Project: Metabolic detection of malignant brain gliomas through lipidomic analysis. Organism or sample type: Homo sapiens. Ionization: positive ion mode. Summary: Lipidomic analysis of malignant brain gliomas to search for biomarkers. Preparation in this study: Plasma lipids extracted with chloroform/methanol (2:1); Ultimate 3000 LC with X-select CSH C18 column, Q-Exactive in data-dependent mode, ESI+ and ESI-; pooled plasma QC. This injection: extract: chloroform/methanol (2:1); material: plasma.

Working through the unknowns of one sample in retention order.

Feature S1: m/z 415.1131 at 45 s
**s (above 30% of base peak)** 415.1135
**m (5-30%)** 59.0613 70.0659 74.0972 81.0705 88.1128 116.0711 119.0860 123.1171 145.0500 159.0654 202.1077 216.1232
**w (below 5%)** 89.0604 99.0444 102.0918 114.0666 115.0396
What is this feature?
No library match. Tentative formulas, best first: C20H19N2O8+ 0.13; C14H20N6O7P+ 0.11. Small ions: 123.1171 C9H15+, 119.0860 C9H11+, 116.0711 C5H10NO2+, 115.0396 C5H7O3+, 114.0666 C4H8N3O+, 89.0604 C4H9O2+, 88.1128 C5H14N+, 81.0705 C6H9+, 74.0972 C4H12N+, 70.0659 C4H8N+, 59.0613 C2H7N2+. Often a marker: 89.0604 (polyethylene glycol unit), 70.0659 (proline immonium); isomers are possible.

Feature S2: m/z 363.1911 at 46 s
**s (above 30% of base peak)** 59.0613 [C2H7N2+] 74.0972 [C4H12N+] 113.0602 [C6H9O2+] 146.0967 [C10H12N+] 214.1076 [C10H16NO4+ from *C1(C(=O)OC)CCN(CCC(=O)O)CC1] 247.1440 [C14H19N2O2+ (C5H8O3 lost)] 259.1806 [C16H23N2O+ (C3H4O4 lost)] 321.1311 331.1657 [C18H23N2O4+ (CH4O lost)] 363.1929 [precursor]
**m (5-30%)** 69.0343 [C4H5O+] 88.1127 [C5H14N+] 102.0556 [C4H8NO2+] 102.1283 [C6H16N+] 158.0965 [C11H12N+] 202.1229 [C13H16NO+ (C6H11NO4 lost)] 303.1707 [C17H23N2O3+ (C2H4O2 lost)] 322.1335
Annotation?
Likely Remifentanil Acid, CCC(=O)N(c1ccccc1)C1(C(=O)OC)CCN(CCC(=O)O)CC1 (C19H26N2O5, [M+H]+).
Structure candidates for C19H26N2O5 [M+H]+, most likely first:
Remifentanil Acid, CCC(=O)N(c1ccccc1)C1(C(=O)OC)CCN(CCC(=O)O)CC1 (0.71)
something else (0.29)

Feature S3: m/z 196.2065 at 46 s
**s (above 30% of base peak)** 196.2062 [precursor]
**m (5-30%)** 83.0862 [C6H11+ (C7H15N lost)] 97.0055 114.1282 [C7H16N+ (C6H10 lost)]
**w (below 5%)** 55.0549 [C4H7+ (C9H19N lost)] 71.0500 74.0973 80.9486 83.0499 88.1128 [C5H14N+ (C8H12 lost)] 95.0862 [C7H11+ (C6H15N lost)] 102.1283 [C6H16N+ (C7H10 lost)] 107.0860 [C8H11+ (C5H15N lost)] 109.1016 [C8H13+ (C5H13N lost)] 115.1314 119.0859 121.1014 137.0965
Best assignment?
[M+H]+ of C13H25N; best candidate, uncertain: N,N-Dicyclohexylmethylamine, CN(C1CCCCC1)C1CCCCC1.
Structure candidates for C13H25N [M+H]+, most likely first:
N,N-Dicyclohexylmethylamine, CN(C1CCCCC1)C1CCCCC1 (0.56)
N-hept-6-enylcyclohexanamine, C=CCCCCCNC1CCCCC1 (0.07)
something else (0.37)

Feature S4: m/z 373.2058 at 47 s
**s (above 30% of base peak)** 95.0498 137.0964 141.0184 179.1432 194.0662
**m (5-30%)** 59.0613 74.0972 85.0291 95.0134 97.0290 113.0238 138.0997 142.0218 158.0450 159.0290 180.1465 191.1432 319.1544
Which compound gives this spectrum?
Best ion formula, uncertain: C18H30NO7+. What was isolated is the M+1 isotope of that ion.

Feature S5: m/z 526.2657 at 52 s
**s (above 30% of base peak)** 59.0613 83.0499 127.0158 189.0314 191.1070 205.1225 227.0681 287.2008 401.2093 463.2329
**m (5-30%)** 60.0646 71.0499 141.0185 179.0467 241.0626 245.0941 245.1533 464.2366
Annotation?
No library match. No formula scored well. Small ions: 83.0499 C5H7O+, 71.0499 C4H7O+, 59.0613 C2H7N2+.

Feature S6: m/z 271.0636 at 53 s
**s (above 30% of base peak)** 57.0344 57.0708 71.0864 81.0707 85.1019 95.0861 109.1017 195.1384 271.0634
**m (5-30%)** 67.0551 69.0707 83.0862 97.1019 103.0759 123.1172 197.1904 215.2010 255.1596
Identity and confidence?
The ion is C15H12ClN2O+. This scan alone may not settle the call.

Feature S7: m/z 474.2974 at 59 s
**s (above 30% of base peak)** 88.1128 [C5H14N+] 104.1076 [C5H14NO+] 417.2017
**m (5-30%)** 59.0613 86.0972 [C5H12N+] 89.1160 90.0920 [C4H12NO+] 146.9819 [C2H5NaO4P+] 271.2270 [C16H31O3+]
**w (below 5%)** 71.0862 72.0815 74.0972 85.1020 105.1110 418.2045
Which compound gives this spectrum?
Probably LPC O-14:1, C22H46NO6P, as [M+Na]+.

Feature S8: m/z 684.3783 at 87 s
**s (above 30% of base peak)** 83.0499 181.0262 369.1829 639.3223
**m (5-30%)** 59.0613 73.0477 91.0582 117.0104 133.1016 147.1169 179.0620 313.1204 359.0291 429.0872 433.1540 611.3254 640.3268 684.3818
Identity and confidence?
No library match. No formula scored well. Neutral losses: C2H7N to 639.3223. Small ions: 147.1169 C11H15+, 133.1016 C10H13+, 83.0499 C5H7O+, 59.0613 C2H7N2+.

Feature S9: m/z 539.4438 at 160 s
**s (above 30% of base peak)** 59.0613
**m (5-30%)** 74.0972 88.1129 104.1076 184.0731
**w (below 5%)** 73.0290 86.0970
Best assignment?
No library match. Tentative formulas, best first: C31H59N2O5+ 0.33. Small ions: 104.1076 C5H14NO+, 88.1129 C5H14N+, 74.0972 C4H12N+, 59.0613 C2H7N2+.

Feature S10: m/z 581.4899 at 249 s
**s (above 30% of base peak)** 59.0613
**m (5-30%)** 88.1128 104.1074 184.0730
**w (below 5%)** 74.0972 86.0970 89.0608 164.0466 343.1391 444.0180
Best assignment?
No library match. Tentative formulas, best first: C34H65N2O5+ 0.68. Under C34H65N2O5+: assigned ions: 104.1074 C5H14NO+, 88.1128 C5H14N+, 86.0970 C5H12N+, 59.0613 C2H7N2+.

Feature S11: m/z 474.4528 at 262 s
**s (above 30% of base peak)** 59.0613 109.1017 [C8H13+]
**m (5-30%)** 57.0708 [C4H9+] 67.0550 [C5H7+] 88.1130 127.1124 [C8H15O+] 313.2378 314.2411 327.2528 393.3726 [C26H49O2+ (C2H11NO2 lost)]
**w (below 5%)** 81.0706 85.1021 86.9422 95.0862 [C7H11+] 137.0116 285.2054 411.3868 [C26H51O3+ (C2H9NO lost)] 442.7930
Identity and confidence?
Likely formula C28H56O4 ([M+NH4]+, ion C28H60NO4+).

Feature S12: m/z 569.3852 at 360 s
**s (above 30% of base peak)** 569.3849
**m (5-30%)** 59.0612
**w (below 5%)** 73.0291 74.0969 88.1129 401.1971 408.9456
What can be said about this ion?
The ion is C30H58NaO6S+. Another ion of the same compound would help confirm this.

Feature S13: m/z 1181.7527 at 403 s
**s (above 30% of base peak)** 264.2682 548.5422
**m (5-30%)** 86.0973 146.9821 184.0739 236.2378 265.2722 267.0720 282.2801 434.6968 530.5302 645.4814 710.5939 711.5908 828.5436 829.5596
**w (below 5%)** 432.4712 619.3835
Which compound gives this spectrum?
Likely formula C59H108N2O21 ([M+H]+, ion C59H109N2O21+).

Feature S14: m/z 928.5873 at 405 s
**s (above 30% of base peak)** 651.5347
**m (5-30%)** 67.0551 [C5H7+] 71.0864 [C5H11+] 79.0551 [C6H7+] 81.0706 [C6H9+] 91.0550 [C7H7+] 93.0705 [C7H9+] 95.0860 [C7H11+] 109.1018 [C8H13+] 117.0705 [C9H9+] 131.0861 [C10H11+] 652.5422 [C35H74NO9+] 829.5544
**w (below 5%)** 85.1018 [C6H13+] 97.1021 [C7H13+] 107.0859 [C8H11+] 119.0861 [C9H11+] 184.0738 [C5H15NO4P+]
Annotation?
Best ion formula, uncertain: C49H87NO13P+.

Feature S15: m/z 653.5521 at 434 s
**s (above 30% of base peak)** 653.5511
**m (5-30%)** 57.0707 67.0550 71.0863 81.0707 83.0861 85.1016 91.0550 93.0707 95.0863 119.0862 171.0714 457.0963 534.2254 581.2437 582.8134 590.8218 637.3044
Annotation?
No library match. Tentative formulas, best first: C43H73O4+ 0.51. Top candidate: [M+H]+ of C43H72O4. Under C43H73O4+: fragments: 119.0862 C9H11+, 95.0863 C7H11+, 93.0707 C7H9+, 91.0550 C7H7+, 85.1016 C6H13+, 83.0861 C6H11+, 81.0707 C6H9+, 71.0863 C5H11+, 67.0550 C5H7+, 57.0707 C4H9+.

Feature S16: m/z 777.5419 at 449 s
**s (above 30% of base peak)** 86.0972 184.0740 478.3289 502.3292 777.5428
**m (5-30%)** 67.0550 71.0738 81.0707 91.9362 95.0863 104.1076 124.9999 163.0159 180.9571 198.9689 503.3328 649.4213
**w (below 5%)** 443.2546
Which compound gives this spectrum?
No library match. No formula scored well. Small ions: 104.1076 C5H14NO+, 95.0863 C7H11+, 86.0972 C5H12N+, 81.0707 C6H9+, 67.0550 C5H7+.

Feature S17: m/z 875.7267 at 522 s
**s (above 30% of base peak)** 184.0736 [C5H15NO4P+]
**m (5-30%)** 86.0971 [C5H12N+] 760.5865 [C42H83NO8P+ (C7H17N lost)] 761.5858 [C41H82N2O8P+ (C8H18 lost)]
**w (below 5%)** 125.0003 185.0772 592.6373 602.1576
Which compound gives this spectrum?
Likely formula C49H96NO8P ([M+NH4]+, ion C49H100N2O8P+).

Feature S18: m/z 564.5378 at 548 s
**s (above 30% of base peak)** 262.2532 [C18H32N+] 546.5259 [C36H68NO2+ (H2O lost)]
**m (5-30%)** 67.0552 [C5H7+] 69.0707 [C5H9+] 81.0706 [C6H9+] 85.0658 [C5H9O+] 93.0706 [C7H9+] 95.0862 [C7H11+] 119.0859 [C9H11+] 121.1018 [C9H13+] 123.1172 [C9H15+] 153.1278 [C10H17O+] 157.1014 [C12H13+] 250.2535 [C17H32N+] 263.2569 280.2633 [C18H34NO+]
**w (below 5%)** 159.1173 [C12H15+] 175.1489 [C13H19+]
Which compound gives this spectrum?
Tentatively the lipid Cer 36:2;O2 (C36H69NO3, [M+H]+).

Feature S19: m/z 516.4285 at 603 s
**s (above 30% of base peak)** 57.0708 [C4H9+] 71.0862 [C5H11+] 85.1022 [C6H13+] 127.1125 [C8H15O+] 327.2544 [C19H35O4+ (C10H23NO2 lost)] 355.2849 [C21H39O4+ (C8H19NO2 lost)]
**m (5-30%)** 59.0614 72.0899 91.9363 101.0606 [C5H9O2+] 102.1286 109.1022 [C8H13+] 129.0553 [C6H9O3+] 130.0583 312.2630 356.2892 408.3987 498.4617
Annotation?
Best ion formula, uncertain: C29H58NO6+. This scan alone may not settle the call.

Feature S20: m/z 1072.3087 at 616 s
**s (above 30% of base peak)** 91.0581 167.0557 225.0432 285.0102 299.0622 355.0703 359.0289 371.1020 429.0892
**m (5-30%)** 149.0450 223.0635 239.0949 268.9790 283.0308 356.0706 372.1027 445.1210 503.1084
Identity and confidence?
Reads as siloxane background ion.

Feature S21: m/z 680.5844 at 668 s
**s (above 30% of base peak)** 59.0613 71.0863 [C5H11+] 81.0706 [C6H9+] 95.0862 [C7H11+] 383.3161 [C23H43O4+] 491.4102 [C31H55O4+ (C10H23NO2 lost)]
**m (5-30%)** 57.0708 [C4H9+] 67.0552 [C5H7+] 85.1019 [C6H13+] 88.1128 109.1019 [C8H13+] 137.1328 [C10H17+] 155.1431 [C10H19O+] 439.2032 492.4140 495.2696 551.3279 663.4567
Identity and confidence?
The ion is C41H78NO6+.

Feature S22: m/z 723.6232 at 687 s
**s (above 30% of base peak)** 59.0613 [C2H7N2+] 102.1284 [C6H16N+]
**m (5-30%)** 88.1128 [C5H14N+] 264.2688 [C18H34N+] 604.6027 [C40H78NO2+ (C3H5NO4 lost)]
**w (below 5%)** 60.0816 [C3H10N+] 74.0971 282.2794
What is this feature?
Best ion formula, uncertain: C43H83N2O6+. Another ion of the same compound would help confirm this.

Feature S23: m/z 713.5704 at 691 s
**s (above 30% of base peak)** 369.3521 713.5682 [precursor]
**m (5-30%)** 57.0708 [C4H9+] 59.0612 71.0863 [C5H11+] 74.0972 81.0706 [C6H9+] 88.1131 95.0861 [C7H11+] 109.1014 [C8H13+] 394.4071 463.3813 [C29H51O4+] 487.7198
**w (below 5%)** 67.0551 [C5H7+] 147.1169 [C11H15+] 312.3740 319.6713 352.1357
Identity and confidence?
Best ion formula, uncertain: C43H78NaO6+.

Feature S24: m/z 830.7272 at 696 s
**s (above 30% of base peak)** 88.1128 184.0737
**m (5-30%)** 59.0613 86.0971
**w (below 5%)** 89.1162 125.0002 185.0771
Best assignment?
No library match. No formula scored well. Small ions: 88.1128 C5H14N+, 86.0971 C5H12N+, 59.0613 C2H7N2+.

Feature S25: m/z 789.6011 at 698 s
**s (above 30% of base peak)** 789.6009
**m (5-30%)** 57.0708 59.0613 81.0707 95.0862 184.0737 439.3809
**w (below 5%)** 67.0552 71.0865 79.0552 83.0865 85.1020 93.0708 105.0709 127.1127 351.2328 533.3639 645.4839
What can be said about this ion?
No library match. No formula scored well. Small ions: 127.1127 C8H15O+, 105.0709 C8H9+, 95.0862 C7H11+, 93.0708 C7H9+, 85.1020 C6H13+, 83.0865 C6H11+, 81.0707 C6H9+, 79.0552 C6H7+, 71.0865 C5H11+, 67.0552 C5H7+, 59.0613 C2H7N2+, 57.0708 C4H9+.
